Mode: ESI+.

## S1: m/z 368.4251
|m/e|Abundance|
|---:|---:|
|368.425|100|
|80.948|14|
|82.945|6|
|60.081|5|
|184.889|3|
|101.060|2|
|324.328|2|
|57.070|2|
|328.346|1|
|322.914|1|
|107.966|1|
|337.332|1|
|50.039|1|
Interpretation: Tentative composition C25H54N+. Retention time: 330 s.

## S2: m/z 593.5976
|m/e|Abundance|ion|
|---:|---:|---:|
|310.309|100|C20H40NO+|
|309.326|31|C20H41N2+|
|327.337|22|C20H43N2O+|
|311.312|14||
|80.948|12||
|593.598|3|precursor|
|564.694|2||
|256.746|2||
|515.705|2||
|282.278|2||
|124.019|2||
|113.847|2||
|205.972|2||
|73.043|1||
Interpretation: [M+H]+ of C38H76N2O2; probably CCCCCCCCCCCCCCCCCC(=O)NCCNC(=O)CCCCCCCCCCCCCCCCC or a near isomer. Class: Fatty Acyls. Estimated probability 0.75. Retention time: 334 s.
Structure candidates for C38H76N2O2 [M+H]+, most likely first: CCCCCCCCCCCCCCCCCC(=O)NCCNC(=O)CCCCCCCCCCCCCCCCC 75%; something else 25%

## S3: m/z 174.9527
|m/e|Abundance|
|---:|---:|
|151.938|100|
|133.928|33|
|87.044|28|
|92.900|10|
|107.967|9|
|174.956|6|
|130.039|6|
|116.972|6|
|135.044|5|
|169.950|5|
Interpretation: Reads as inorganic or metal-containing ion. Estimated probability 0.80. Retention time: 334 s.

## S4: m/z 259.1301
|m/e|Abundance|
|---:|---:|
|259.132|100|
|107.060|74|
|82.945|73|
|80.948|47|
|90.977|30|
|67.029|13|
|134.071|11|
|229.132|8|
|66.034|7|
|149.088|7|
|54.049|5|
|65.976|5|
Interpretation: Formula: undetermined. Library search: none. Retention time: 336 s.

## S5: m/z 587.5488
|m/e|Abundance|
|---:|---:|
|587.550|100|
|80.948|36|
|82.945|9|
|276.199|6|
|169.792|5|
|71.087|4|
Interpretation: The ion is C36H72N2NaO2+. Another ion of the same compound would help confirm this. Retention time: 337 s.

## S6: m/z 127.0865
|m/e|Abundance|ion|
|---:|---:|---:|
|127.087|100|precursor|
|85.076|36|C4H9N2+|
|59.061|32|C2H7N2+|
|83.086|28||
|55.055|11|C4H7+|
|70.065|9|C4H8N+|
|81.070|8||
|85.051|8||
|97.075|7|C5H9N2+|
|110.071|6||
|68.050|5|C4H6N+|
|85.040|4|C3H5N2O+|
Interpretation: Ion C6H11N2O+, likely [M+H]+ of C6H10N2O; structure open. Estimated probability 0.73. Retention time: 338 s.

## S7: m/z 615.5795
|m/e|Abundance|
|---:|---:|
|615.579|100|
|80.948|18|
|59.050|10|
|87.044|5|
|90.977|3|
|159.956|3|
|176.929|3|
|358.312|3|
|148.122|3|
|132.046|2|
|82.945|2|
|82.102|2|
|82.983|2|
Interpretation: The ion is C38H76N2NaO2+. Another ion of the same compound would help confirm this. Retention time: 339 s.

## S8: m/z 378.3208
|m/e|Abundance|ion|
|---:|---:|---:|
|337.104|100||
|89.060|62||
|151.097|59|C6H15O4+|
|73.029|36|C3H5O2+|
|338.107|27||
|57.070|27|C4H9+|
|71.086|19|C5H11+|
|85.101|13|C6H13+|
|133.086|12||
|184.889|11||
|80.948|10||
|82.945|3||
|107.069|3||
|156.138|3||
|179.092|2||
|74.032|2||
|192.034|2||
Interpretation: Ion C20H44NO5+, likely [M+NH4]+ of C20H40O5; structure open. Estimated probability 0.96. Retention time: 339 s.

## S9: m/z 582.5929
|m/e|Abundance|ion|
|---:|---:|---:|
|282.278|100|C18H36NO+|
|281.295|38|C18H37N2+|
|299.305|29|C18H39N2O+|
|537.536|20|C34H69N2O2+|
|283.283|13||
|300.309|3||
|538.537|3||
|80.948|3||
|281.263|1||
Interpretation: [M+NH4]+ of C36H72N2O2; probably N-[2-(hexadecanoylamino)ethyl]octadecanamide, CCCCCCCCCCCCCCCCCC(=O)NCCNC(=O)CCCCCCCCCCCCCCC or a near isomer. Estimated probability 0.72. Retention time: 341 s.
Structure candidates for C36H72N2O2 [M+NH4]+, most likely first: N-[2-(hexadecanoylamino)ethyl]octadecanamide, CCCCCCCCCCCCCCCCCC(=O)NCCNC(=O)CCCCCCCCCCCCCCC 72%; something else 28%

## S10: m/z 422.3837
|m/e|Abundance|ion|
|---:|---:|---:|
|89.060|100||
|195.122|58|C8H19O5+|
|80.948|47||
|133.086|38||
|57.070|26|C4H9+|
|71.086|25|C5H11+|
|85.101|23|C6H13+|
|73.029|22|C3H5O2+|
|90.977|21||
|82.945|17||
|405.356|14|C23H49O5+|
|107.070|6|C4H11O3+|
|177.113|4||
|59.050|4||
|369.164|4||
|315.307|4||
|90.063|3||
|118.114|3||
Interpretation: Tentatively 2-[2-[2-(2-pentadecoxyethoxy)ethoxy]ethoxy]ethanol, CCCCCCCCCCCCCCCOCCOCCOCCOCCO or a related isomer (C23H48O5, [M+NH4]+). Class: Organooxygen compounds. Estimated probability 0.68. Retention time: 341 s.
Structure candidates for C23H48O5 [M+NH4]+, most likely first: 2-[2-[2-(2-pentadecoxyethoxy)ethoxy]ethoxy]ethanol, CCCCCCCCCCCCCCCOCCOCCOCCOCCO 68%; something else 32%

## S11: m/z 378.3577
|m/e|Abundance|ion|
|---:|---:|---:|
|337.104|100||
|89.060|72||
|151.097|64|C6H15O4+|
|57.070|27|C4H9+|
|71.086|25|C5H11+|
|133.086|23||
|73.029|22|C3H5O2+|
|338.108|20||
|184.889|16||
|80.948|12||
|85.101|11|C6H13+|
|82.945|5||
|107.070|3||
|242.847|3||
|141.164|2||
|179.092|2||
|59.033|2||
|55.941|2||
Interpretation: The ion is C21H48NO4+. Class: Organooxygen compounds. Estimated probability 0.99. Retention time: 341 s.

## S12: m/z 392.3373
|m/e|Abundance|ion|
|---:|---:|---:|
|73.029|100|C3H5O2+|
|80.948|47||
|151.097|44|C6H15O4+|
|89.060|41||
|149.024|36||
|71.086|26|C5H11+|
|57.070|21|C4H9+|
|107.967|16||
|82.945|16||
|179.092|15|C7H15O5+|
|85.101|13|C6H13+|
|150.027|5||
|133.086|5||
|160.914|3||
Interpretation: Ion C21H46NO5+, likely [M+NH4]+ of C21H42O5; structure open. Estimated probability 0.77. Retention time: 347 s.
Structure candidates for C21H42O5 [M+NH4]+, most likely first: CCCCCCCCCCCCCCOCCOCCOCCOC=O (in silico) 19%; something else 81%

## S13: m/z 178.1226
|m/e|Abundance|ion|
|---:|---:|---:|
|178.123|100|precursor|
|119.049|44|C8H7O+|
|58.066|17|C3H8N+|
|91.054|10|C7H7+|
|155.975|7||
|128.951|6||
|88.022|5||
|146.961|5||
|111.968|2||
|120.052|2||
|129.979|2||
|169.977|1||
|137.082|1||
|155.934|1||
|96.055|1||
|59.073|1||
|142.967|1||
Interpretation: Tentative composition C11H16NO+. This spectrum alone may not be enough to confirm it. Estimated probability 0.76. Retention time: 348 s.
Structure candidates for C11H16NO [M]+, most likely first: (2-formylphenyl)methyl-trimethylazanium, C[N+](C)(C)Cc1ccccc1C=O 19%; trimethyl(phenacyl)azanium, C[N+](C)(C)CC(=O)c1ccccc1 9%; (3-formylphenyl)methyl-trimethylazanium, C[N+](C)(C)Cc1cccc(C=O)c1 7%; (4-formylphenyl)methyl-trimethylazanium, C[N+](C)(C)Cc1ccc(C=O)cc1 5%; something else 60%

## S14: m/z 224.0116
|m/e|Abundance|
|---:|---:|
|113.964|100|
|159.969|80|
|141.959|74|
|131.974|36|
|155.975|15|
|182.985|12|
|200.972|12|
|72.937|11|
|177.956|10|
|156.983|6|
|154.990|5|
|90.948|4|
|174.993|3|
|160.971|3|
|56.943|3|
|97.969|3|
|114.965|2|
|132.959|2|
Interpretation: Reads as inorganic or metal-containing ion. Estimated probability 0.80. Retention time: 348 s.

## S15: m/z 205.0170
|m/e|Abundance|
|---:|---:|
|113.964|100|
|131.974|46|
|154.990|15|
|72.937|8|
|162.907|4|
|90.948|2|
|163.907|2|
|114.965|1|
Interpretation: Reads as inorganic or metal-containing ion. Estimated probability 0.80. Retention time: 350 s.

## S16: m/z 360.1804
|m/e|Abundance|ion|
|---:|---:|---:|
|163.075|100|C10H11O2+|
|105.033|37|C7H5O+|
|164.079|10||
|184.889|9||
|80.948|9||
|82.945|5||
|106.037|4||
|91.054|1||
|107.967|1||
|193.165|1||
|164.027|1||
|90.977|1||
Interpretation: Tentative composition C20H26NO5+. Another ion of the same compound would help confirm this. Estimated probability 0.82. Retention time: 352 s.

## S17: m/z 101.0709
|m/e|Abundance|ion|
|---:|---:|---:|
|59.061|100|C2H7N2+|
|60.045|24|C2H6NO+|
|58.066|6|C3H8N+|
|101.071|6|precursor|
|57.070|6||
Interpretation: Ion C4H9N2O+, likely [M+H]+ of C4H8N2O; structure open. Class: Carboxylic acids and derivatives. Estimated probability 0.82. Retention time: 353 s.
Structure candidates for C4H8N2O [M+H]+, most likely first: N-(1-aminoethylidene)acetamide, CC(=O)N=C(C)N 20%; N-(methyliminomethyl)acetamide, CN=CNC(C)=O 5%; something else 75%

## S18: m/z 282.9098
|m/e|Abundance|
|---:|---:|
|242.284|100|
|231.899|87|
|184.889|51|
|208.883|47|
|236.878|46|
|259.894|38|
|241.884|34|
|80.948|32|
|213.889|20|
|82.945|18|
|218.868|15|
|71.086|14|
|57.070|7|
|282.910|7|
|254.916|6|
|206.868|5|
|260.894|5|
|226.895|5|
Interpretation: Reads as inorganic or metal-containing ion. Estimated probability 0.80. Retention time: 353 s.

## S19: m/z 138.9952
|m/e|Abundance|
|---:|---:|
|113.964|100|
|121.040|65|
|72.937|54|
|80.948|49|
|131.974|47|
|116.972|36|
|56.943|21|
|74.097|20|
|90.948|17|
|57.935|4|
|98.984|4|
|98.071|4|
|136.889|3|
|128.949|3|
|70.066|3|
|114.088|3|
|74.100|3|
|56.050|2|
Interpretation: Reads as inorganic or metal-containing ion. Estimated probability 0.80. Retention time: 355 s.

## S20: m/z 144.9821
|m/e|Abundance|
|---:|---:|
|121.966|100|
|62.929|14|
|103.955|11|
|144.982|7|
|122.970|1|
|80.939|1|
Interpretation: Reads as inorganic or metal-containing ion. Estimated probability 0.80. Retention time: 356 s.

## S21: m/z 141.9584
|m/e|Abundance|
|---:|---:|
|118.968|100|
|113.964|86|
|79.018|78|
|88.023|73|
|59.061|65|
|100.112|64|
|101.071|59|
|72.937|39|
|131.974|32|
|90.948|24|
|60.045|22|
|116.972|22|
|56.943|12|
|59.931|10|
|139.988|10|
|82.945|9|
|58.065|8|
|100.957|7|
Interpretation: Losses from the precursor: CO to 113.964. Formula: undetermined. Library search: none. Retention time: 358 s.

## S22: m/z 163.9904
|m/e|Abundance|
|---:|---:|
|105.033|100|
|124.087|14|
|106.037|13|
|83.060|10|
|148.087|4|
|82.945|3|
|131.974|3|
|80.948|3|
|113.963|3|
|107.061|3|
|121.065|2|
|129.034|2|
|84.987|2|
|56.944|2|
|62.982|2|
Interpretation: Formula: undetermined. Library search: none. Retention time: 358 s.

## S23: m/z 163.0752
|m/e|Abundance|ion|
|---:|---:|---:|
|105.033|100|C7H5O+|
|163.075|28|precursor|
|80.948|5||
|113.964|5||
|106.037|3||
|122.071|2||
Interpretation: Ion C10H11O2+, likely [M+H]+ of C10H10O2; structure open. Estimated probability 0.89. Retention time: 359 s.
Structure candidates for C10H10O2 [M+H]+, most likely first: 1-(7-methoxycyclohepta-1,3,4,6-tetraen-1-yl)ethanone, COC1=CC=C=CC=C1C(C)=O 30%; Allyl benzoate, C=CCOC(=O)c1ccccc1 18%; 1-hexa-1,3,5-triynoxybutan-2-ol, C#CC#CC#COCC(O)CC 12%; something else 40%

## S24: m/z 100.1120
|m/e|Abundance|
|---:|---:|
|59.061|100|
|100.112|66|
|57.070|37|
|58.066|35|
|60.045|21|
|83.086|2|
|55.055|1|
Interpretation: Ion C6H14N+, likely [M+H]+ of C6H13N; structure open. Retention time: 360 s.

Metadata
Sample origin: Leptospira
Instrument: Q Exactive
Preparation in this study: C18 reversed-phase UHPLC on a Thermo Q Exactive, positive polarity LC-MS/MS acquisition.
Run details: method: C18 RP-UHPLC Q Exactive positive mode
MassIVE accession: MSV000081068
